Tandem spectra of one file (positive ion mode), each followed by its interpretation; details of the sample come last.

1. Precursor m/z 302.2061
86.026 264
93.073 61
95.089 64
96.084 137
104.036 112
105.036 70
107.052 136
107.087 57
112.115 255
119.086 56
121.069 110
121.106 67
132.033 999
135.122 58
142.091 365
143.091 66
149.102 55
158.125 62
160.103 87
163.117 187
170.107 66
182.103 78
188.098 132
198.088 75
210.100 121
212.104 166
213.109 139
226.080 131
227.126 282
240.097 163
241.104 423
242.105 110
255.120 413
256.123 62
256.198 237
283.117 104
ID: Low-mass fragments fit 107.087 C8H11+, 86.026 C3H4NO2+. Retention 236 s.

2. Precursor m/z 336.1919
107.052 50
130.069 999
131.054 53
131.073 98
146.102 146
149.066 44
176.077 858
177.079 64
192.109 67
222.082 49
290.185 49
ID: Formula candidates: C14H30N3O4S+, score 0.13. Retention 246 s.

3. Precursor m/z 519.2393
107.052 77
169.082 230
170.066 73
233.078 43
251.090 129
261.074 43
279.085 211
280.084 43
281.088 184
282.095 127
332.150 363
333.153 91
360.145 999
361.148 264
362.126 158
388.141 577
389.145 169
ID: Ion formula C26H40NaO7S+; adduct and structure open. Another ion of the same compound would help confirm this. Some main peaks are unassigned, so the spectrum may be mixed. Retention 258 s.

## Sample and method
Source: Homo sapiens
MS platform: maXis
Study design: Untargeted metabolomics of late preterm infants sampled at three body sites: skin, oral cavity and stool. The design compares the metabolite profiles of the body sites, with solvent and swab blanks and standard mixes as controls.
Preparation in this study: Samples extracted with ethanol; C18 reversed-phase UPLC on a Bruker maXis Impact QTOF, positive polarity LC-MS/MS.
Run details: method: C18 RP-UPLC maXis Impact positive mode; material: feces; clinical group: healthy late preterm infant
